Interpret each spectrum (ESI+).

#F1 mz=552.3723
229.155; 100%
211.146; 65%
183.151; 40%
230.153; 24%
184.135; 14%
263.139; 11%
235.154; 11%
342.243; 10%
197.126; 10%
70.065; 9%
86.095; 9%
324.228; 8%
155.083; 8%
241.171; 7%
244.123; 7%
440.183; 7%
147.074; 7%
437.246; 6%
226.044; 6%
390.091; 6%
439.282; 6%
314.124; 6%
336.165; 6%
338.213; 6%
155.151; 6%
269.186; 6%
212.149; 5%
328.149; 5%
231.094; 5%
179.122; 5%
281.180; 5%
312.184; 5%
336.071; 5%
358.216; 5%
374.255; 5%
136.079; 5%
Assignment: Fragments: 230.153 C15H20NO+, 229.155 C11H21N2O3+, 184.135 C10H18NO2+, 183.151 C10H19N2O+. Best ion formula, uncertain: C28H50N5O6+. (p = 0.58). Observed at 3.0 min.
Possible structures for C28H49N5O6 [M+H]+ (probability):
  CCC(C)C(N)C(=O)N1CCCC1C(=O)NC(C(=O)N1CCCC1C(=O)NC(C(=O)O)C(C)CC)C(C)CC (in silico) (0.16)
  not listed (0.84)

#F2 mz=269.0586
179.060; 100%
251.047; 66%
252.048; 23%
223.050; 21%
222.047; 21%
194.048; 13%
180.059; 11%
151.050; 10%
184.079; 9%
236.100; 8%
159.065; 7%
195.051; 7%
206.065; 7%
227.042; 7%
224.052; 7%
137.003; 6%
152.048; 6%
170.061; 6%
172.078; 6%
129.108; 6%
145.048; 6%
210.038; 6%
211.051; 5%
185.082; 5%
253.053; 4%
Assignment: Peaks explained: 223.050 C13H7N2O2+, 211.051 C12H7N2O2+, 179.060 C12H7N2+, 170.061 C11H8NO+, 152.048 C11H6N+. [M+H]+ of C14H8N2O4; a weak lead is Phenazine-1,6-dicarboxylic acid, O=C(O)c1cccc2nc3c(C(=O)O)cccc3nc12 or something close to it. (p = 0.53). Observed at 3.0 min.
Possible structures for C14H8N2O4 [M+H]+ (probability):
  Phenazine-1,6-dicarboxylic acid, O=C(O)c1cccc2nc3c(C(=O)O)cccc3nc12 (0.12)
  phenazine-1,4-dicarboxylic acid, O=C(O)c1ccc(C(=O)O)c2nc3ccccc3nc12 (0.04)
  not listed (0.84)

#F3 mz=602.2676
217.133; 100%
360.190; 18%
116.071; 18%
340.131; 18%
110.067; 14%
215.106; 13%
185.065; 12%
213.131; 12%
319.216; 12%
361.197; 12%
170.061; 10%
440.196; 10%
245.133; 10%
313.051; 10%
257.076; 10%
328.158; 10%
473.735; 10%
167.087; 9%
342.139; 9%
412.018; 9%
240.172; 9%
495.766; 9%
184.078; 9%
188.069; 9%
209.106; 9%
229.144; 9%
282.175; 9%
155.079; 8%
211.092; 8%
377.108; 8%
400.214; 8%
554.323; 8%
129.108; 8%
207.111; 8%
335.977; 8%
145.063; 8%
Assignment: C29H40N5O7S+; most likely C29H39N5O7S as [M+H]+. No structure assigned. This scan alone may not settle the call. (p = 0.85). Observed at 3.1 min.
Possible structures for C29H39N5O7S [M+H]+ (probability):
  CSCCC(NC(=O)C1CCC(=O)N1)C(=O)N1CCCC1C(=O)NC(Cc1ccccc1)C(=O)N1CCCC1C(=O)O (in silico) (0.18)
  not listed (0.82)

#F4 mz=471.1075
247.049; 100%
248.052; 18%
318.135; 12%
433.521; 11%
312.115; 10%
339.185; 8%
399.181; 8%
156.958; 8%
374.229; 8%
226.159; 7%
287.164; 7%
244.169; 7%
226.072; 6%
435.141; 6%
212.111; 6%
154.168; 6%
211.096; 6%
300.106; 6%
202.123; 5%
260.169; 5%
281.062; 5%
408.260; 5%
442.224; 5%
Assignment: Ion formula C26H16N4NaO4+; adduct and structure open. This scan alone may not settle the call. (p = 0.95). Observed at 3.2 min.

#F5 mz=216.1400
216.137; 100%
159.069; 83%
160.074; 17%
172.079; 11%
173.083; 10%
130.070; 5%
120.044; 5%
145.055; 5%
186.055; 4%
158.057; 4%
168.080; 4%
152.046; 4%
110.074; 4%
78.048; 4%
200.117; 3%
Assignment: Main product ions: 168.080 C12H10N+, 120.044 C7H6NO+. Tentatively Pseudane V, CCCCCc1cc(=O)c2ccccc2[nH]1 (C14H17NO, [M+H]+). Class: Quinolines and derivatives. (p = 0.53). Observed at 3.3 min.
Possible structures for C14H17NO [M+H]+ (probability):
  Pseudane V, CCCCCc1cc(=O)c2ccccc2[nH]1 (0.53)
  2-isopentylquinoline-4-one, CC(C)CCc1cc(=O)c2ccccc2[nH]1 (0.10)
  not listed (0.37)

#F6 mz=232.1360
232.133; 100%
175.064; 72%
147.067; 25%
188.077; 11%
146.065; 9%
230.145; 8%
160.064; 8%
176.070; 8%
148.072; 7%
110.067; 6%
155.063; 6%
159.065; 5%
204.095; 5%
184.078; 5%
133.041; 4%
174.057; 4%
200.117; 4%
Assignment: Best ion formula, uncertain: C14H18NO2+. This scan alone may not settle the call. (p = 0.66). Observed at 3.5 min.

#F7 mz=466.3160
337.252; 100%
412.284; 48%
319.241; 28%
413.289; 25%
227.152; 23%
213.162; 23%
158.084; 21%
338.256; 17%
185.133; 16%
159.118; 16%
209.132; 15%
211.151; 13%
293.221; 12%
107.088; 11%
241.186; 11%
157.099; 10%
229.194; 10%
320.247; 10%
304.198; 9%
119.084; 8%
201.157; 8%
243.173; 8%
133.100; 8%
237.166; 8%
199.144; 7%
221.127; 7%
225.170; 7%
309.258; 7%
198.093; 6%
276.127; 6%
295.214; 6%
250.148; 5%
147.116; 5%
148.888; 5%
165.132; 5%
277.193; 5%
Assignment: Peaks explained: 413.289 C23H41O6+, 412.284 C26H38NO3+, 337.252 C24H33O+, 319.241 C24H31+. Tentatively glycocholic acid, CC(CCC(=O)NCC(=O)O)C1CCC2C3C(O)CC4CC(O)CCC4(C)C3CC(O)C12C (C26H43NO6, [M+H]+). Class: Steroids and steroid derivatives. (p = 0.54). Observed at 3.6 min.
Possible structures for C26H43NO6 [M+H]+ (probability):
  glycocholic acid, CC(CCC(=O)NCC(=O)O)C1CCC2C3C(O)CC4CC(O)CCC4(C)C3CC(O)C12C (0.54)
  CC(CCC(=O)NCC(=O)O)C1CCC2C3(O)CCC4CC(O)CCC4(C)C3CC(O)C12C (0.06)
  not listed (0.40)

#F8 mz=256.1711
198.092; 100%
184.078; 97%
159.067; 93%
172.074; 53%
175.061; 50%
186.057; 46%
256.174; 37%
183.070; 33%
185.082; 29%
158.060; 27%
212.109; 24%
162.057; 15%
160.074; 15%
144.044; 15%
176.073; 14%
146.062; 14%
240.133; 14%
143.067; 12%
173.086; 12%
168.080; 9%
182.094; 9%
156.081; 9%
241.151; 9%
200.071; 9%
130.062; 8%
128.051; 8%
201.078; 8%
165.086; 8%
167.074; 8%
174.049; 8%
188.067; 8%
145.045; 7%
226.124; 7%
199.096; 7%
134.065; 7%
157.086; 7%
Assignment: Fragment formulas: 198.092 C13H12NO+, 172.074 C11H10NO+. Ion formula C17H22NO+; adduct and structure open. Observed at 3.9 min.

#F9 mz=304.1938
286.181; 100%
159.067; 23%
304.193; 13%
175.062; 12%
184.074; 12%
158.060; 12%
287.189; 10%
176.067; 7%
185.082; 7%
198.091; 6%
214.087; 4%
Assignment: Peaks explained: 286.181 C18H24NO2+, 158.060 C10H8NO+. Best ion formula, uncertain: C18H26NO3+. (p = 0.74). Observed at 4.0 min.

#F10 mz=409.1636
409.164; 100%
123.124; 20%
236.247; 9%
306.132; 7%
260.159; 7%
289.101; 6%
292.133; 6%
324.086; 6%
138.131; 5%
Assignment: Best ion formula, uncertain: C22H26NaO6+. This scan alone may not settle the call. Observed at 4.1 min.

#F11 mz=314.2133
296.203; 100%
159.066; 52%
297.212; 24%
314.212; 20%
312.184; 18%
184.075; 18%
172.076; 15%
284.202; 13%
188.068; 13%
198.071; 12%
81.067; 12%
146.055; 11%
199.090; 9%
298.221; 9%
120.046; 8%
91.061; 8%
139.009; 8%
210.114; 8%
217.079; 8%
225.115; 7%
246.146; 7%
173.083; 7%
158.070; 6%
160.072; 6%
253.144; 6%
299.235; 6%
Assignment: Best ion formula, uncertain: C20H28NO2+. (p = 0.55). Observed at 4.2 min.

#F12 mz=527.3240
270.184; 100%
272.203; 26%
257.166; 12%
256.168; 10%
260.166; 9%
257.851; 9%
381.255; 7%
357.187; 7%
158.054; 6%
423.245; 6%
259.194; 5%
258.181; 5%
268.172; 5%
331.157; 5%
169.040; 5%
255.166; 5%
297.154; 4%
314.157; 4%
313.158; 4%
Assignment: [M+Na]+ of C26H48O9; a weak lead is Rha-C10-C10, CCCCCCCC(CC(=O)O)OC(=O)CC(CCCCCCC)OC1OC(C)C(O)C(O)C1O or something close to it. This scan alone may not settle the call. (p = 0.66). Observed at 4.3 min.
Possible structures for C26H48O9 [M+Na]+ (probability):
  Rha-C10-C10, CCCCCCCC(CC(=O)O)OC(=O)CC(CCCCCCC)OC1OC(C)C(O)C(O)C1O (0.33)
  not listed (0.67)

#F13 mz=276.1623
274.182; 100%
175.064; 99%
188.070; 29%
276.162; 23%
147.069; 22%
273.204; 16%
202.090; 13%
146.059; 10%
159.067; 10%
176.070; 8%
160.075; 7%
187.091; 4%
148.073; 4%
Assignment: C16H22NO3+; most likely C16H21NO3 as [M+H]+. No structure assigned. Class: Quinolines and derivatives. This scan alone may not settle the call. (p = 0.79). Observed at 4.3 min.
Possible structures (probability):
  2-heptyl-1,3-dihydroxyquinolin-4-one, CCCCCCCc1c(O)c(=O)c2ccccc2n1O as [M+H]+ (0.11)
  1-hydroxy-2-(7-hydroxyheptyl)quinolin-1-ium-4-ol, OCCCCCCCc1cc(O)c2ccccc2[n+]1O as [M+H]+ (0.09)
  3-hydroxy-2-(7-hydroxyheptyl)-1H-quinolin-4-one, OCCCCCCCc1nc2ccccc2c(O)c1O as [M+H]+ (in silico) (0.09)
  not listed (0.71)

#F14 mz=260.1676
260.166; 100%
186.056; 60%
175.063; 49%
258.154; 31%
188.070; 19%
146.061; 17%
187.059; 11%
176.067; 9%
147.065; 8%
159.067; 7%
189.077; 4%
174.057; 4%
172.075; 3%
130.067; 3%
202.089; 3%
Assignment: Fragment formulas: 188.070 C11H10NO2+, 174.057 C10H8NO2+, 172.075 C11H10NO+, 146.061 C9H8NO+. C16H22NO2+; most likely C16H21NO2 as [M+H]+. No structure assigned. Observed at 4.3 min.

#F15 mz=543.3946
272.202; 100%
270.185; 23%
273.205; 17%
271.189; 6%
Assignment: Fragments: 272.202 C18H26NO+, 270.185 C18H24NO+. Best ion formula, uncertain: C36H51N2O2+. (p = 0.77). Observed at 4.6 min.

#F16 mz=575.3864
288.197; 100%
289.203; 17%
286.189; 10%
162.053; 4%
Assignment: Tentatively 2-nonyl-3-hydroxy-4-quinolone, CCCCCCCCCc1[nH]c2ccccc2c(=O)c1O (C18H25NO2, [2M+H]+). Class: Quinolines and derivatives. Another ion of the same compound would help confirm this. (p = 0.50). Observed at 4.7 min.

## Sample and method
Source: Pseudomonas aeruginosa
MS platform: microTOF LC
Genotype: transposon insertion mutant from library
Strain: PA14
Extract: ethyl acetate/methanol
Title: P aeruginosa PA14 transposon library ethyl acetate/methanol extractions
